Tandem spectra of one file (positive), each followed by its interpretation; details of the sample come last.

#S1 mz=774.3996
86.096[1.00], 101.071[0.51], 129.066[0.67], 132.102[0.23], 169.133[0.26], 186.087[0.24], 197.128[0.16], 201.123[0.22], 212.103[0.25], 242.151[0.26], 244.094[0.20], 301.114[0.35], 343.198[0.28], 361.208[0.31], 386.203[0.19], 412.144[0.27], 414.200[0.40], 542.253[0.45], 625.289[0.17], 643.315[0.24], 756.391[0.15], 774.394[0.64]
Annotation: Fragments with one fitting formula: 169.133 C9H17N2O+, 132.102 C6H14NO2+, 129.066 C5H9N2O2+, 101.071 C4H9N2O+, 86.096 C5H12N+.

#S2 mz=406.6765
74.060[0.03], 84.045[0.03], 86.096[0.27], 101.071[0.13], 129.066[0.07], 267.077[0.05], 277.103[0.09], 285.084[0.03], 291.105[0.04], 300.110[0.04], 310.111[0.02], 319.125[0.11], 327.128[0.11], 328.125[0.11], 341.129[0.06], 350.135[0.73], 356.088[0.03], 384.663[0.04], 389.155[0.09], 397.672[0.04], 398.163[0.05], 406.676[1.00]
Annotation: Fragments with one fitting formula: 101.071 C4H9N2O+, 86.096 C5H12N+.

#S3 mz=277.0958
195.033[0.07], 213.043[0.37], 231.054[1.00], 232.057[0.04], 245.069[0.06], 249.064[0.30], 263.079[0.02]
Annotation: Likely metal adduct ion. Estimated probability 0.63.

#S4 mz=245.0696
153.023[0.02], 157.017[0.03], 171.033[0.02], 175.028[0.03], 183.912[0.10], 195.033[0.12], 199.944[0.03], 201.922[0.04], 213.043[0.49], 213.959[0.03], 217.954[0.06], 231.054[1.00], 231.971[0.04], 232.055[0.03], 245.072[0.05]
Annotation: Neutral losses: CH4O to 213.043. Candidate ion formulas, none certain: C7H19O5P2+, score 0.13.

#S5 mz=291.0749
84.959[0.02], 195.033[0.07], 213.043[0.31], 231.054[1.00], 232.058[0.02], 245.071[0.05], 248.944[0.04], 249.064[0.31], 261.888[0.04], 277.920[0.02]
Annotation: Likely metal adduct ion. Estimated probability 0.50.

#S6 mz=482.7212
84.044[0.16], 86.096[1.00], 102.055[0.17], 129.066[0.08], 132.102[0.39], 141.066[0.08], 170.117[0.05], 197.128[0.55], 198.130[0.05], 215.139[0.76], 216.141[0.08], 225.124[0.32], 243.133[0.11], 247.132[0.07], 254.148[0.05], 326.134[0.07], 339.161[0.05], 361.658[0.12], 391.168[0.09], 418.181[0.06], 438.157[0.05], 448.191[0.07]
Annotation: Fragments with one fitting formula: 170.117 C9H16NO2+, 141.066 C6H9N2O2+, 132.102 C6H14NO2+, 102.055 C4H8NO2+, 86.096 C5H12N+, 84.044 C4H6NO+.

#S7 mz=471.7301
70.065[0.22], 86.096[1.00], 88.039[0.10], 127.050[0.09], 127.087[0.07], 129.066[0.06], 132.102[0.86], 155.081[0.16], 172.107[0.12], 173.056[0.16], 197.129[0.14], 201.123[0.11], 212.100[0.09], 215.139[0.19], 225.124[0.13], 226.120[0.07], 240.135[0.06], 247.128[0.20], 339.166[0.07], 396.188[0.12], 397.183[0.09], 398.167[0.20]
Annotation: Fragments with one fitting formula: 155.081 C7H11N2O2+, 132.102 C6H14NO2+, 129.066 C5H9N2O2+, 127.087 C6H11N2O+, 127.050 C5H7N2O2+, 88.039 C3H6NO2+, 86.096 C5H12N+, 70.065 C4H8N+.

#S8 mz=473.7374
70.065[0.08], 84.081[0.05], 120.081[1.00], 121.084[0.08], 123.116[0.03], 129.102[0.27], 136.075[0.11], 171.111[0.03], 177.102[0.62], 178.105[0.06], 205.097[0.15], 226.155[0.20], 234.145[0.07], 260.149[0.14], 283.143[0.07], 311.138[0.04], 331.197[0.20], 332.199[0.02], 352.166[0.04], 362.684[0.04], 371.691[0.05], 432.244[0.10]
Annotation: Fragments with one fitting formula: 136.075 C8H10NO+, 129.102 C6H13N2O+, 120.081 C8H10N+, 70.065 C4H8N+.

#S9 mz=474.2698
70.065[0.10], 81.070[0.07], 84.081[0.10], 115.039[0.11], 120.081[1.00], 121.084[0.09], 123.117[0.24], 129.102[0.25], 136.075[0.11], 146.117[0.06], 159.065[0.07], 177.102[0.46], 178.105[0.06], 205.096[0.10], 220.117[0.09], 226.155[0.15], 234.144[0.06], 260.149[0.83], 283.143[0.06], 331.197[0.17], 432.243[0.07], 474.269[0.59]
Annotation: Fragments with one fitting formula: 159.065 C7H11O4+, 146.117 C7H16NO2+, 136.075 C8H10NO+, 129.102 C6H13N2O+, 123.117 C9H15+, 120.081 C8H10N+, 115.039 C5H7O3+, 84.081 C5H10N+, 81.070 C6H9+, 70.065 C4H8N+.

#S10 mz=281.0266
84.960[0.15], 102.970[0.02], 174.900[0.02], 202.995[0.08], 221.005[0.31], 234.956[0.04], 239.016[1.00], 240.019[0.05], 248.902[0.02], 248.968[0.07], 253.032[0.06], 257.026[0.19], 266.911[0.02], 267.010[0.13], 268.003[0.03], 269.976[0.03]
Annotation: Tentatively Aceglatone, CC(=O)OC1C(=O)OC2C(OC(C)=O)C(=O)OC12 or a related isomer (C10H10O8, [M+Na]+). Estimated probability 0.51.
Annotated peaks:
- 221.005 = C8H6NaO6+ (loss of C2H4O2)
- 239.016 = C8H8NaO7+ (loss of C2H2O)
- 253.032 = C9H10NaO7+ (loss of CO)
- 267.010 = C9H8NaO8+ (loss of CH2)
Ranked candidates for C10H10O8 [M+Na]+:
- Aceglatone, CC(=O)OC1C(=O)OC2C(OC(C)=O)C(=O)OC12, p=0.42
- CC(=O)OC(=O)CC(=O)C(=O)CC(=O)OC(C)=O (in silico), p=0.03
- other, p=0.55

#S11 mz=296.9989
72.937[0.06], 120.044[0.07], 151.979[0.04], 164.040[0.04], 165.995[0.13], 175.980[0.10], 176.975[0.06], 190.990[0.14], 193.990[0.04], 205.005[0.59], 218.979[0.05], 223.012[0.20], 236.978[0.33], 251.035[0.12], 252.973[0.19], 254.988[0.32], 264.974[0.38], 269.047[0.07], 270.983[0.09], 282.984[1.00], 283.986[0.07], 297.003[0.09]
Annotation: Neutral losses: CH4O to 264.974, C2H2O to 254.988, C2H4O2 to 236.978.

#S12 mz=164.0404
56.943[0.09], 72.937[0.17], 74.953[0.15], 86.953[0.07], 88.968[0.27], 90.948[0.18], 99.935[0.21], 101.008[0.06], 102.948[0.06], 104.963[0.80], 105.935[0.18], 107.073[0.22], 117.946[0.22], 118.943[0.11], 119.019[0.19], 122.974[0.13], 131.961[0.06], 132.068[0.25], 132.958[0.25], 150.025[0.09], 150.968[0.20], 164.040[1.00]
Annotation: Likely inorganic or metal-containing ion. Estimated probability 0.80.

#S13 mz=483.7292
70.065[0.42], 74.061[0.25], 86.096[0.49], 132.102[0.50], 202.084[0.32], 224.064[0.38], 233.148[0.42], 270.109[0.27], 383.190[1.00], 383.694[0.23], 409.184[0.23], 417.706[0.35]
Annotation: Fragments with one fitting formula: 132.102 C6H14NO2+, 86.096 C5H12N+, 70.065 C4H8N+.

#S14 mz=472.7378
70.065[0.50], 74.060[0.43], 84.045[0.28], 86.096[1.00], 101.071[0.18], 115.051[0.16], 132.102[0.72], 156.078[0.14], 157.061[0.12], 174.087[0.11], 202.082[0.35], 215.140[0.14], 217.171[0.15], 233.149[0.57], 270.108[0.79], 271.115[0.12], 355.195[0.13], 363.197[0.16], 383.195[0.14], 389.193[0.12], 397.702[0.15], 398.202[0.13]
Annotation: Fragments with one fitting formula: 174.087 C6H12N3O3+, 132.102 C6H14NO2+, 115.051 C4H7N2O2+, 101.071 C4H9N2O+, 86.096 C5H12N+, 84.045 C4H6NO+, 74.060 C3H8NO+, 70.065 C4H8N+.

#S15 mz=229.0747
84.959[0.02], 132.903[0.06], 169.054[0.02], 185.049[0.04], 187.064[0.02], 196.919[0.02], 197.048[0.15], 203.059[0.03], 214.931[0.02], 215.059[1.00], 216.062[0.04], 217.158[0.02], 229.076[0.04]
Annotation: Likely metal adduct ion. Estimated probability 0.57.

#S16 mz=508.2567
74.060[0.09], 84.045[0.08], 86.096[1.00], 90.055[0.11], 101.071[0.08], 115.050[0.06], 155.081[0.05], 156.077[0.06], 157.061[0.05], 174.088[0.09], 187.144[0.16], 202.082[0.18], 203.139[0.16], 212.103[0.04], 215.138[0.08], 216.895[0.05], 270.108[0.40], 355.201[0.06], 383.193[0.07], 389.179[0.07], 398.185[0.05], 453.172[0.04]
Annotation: Fragments with one fitting formula: 157.061 C6H9N2O3+, 156.077 C6H10N3O2+, 155.081 C7H11N2O2+, 115.050 C4H7N2O2+, 101.071 C4H9N2O+, 90.055 C3H8NO2+, 86.096 C5H12N+, 84.045 C4H6NO+, 74.060 C3H8NO+.

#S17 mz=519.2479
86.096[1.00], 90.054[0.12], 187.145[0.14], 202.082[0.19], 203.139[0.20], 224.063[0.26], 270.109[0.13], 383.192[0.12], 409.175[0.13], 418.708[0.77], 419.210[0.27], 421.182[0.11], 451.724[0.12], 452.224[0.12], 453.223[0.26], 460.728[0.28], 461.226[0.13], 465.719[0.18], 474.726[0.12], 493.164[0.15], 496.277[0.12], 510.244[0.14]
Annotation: Fragments with one fitting formula: 90.054 C3H8NO2+, 86.096 C5H12N+.

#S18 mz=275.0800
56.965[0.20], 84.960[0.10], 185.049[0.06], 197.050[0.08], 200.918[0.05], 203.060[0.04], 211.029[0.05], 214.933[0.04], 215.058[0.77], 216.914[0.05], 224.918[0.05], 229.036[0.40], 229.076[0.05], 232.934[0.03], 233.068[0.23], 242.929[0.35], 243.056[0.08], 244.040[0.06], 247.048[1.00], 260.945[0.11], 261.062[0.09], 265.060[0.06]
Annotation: Likely metal adduct ion. Estimated probability 0.60.

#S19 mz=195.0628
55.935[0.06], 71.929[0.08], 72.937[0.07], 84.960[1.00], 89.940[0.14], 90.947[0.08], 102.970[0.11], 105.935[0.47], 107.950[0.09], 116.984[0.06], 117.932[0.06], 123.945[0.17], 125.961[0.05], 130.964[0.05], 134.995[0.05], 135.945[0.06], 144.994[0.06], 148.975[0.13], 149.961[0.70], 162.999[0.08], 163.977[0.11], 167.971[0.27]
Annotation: Likely inorganic or metal-containing ion. Estimated probability 0.80.

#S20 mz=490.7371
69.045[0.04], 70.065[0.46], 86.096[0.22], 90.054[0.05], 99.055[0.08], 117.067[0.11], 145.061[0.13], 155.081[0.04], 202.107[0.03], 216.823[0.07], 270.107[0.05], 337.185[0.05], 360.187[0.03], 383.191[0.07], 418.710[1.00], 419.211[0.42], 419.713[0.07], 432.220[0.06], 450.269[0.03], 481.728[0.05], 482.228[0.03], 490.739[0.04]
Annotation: Fragments with one fitting formula: 99.055 C4H7N2O+, 86.096 C5H12N+, 70.065 C4H8N+.

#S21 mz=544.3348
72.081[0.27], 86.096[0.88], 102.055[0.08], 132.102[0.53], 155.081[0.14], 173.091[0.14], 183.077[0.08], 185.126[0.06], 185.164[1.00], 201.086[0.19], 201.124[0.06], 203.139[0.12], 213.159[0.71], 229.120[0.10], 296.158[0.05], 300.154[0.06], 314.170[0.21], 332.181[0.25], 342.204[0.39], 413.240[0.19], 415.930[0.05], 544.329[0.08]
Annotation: Fragments with one fitting formula: 155.081 C7H11N2O2+, 132.102 C6H14NO2+, 102.055 C4H8NO2+, 86.096 C5H12N+, 72.081 C4H10N+.

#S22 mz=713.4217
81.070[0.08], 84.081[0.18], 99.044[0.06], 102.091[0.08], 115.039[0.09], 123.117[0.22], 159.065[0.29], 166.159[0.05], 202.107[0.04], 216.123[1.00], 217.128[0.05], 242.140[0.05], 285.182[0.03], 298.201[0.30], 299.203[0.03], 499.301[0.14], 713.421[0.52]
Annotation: Best ion formula, uncertain: C36H61N2O12+. Estimated probability 0.67.
Annotated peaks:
- 81.070 = C6H9+
- 84.081 = C5H10N+
- 99.044 = C5H7O2+
- 102.091 = C5H12NO+
- 115.039 = C5H7O3+
- 123.117 = C9H15+
- 159.065 = C7H11O4+
- 166.159 = C11H20N+
- 202.107 = C9H16NO4+
- 216.123 = C10H18NO4+
- 298.201 = C16H28NO4+
- 499.301 = C25H43N2O8+
- 713.421 = C36H61N2O12+ (precursor)
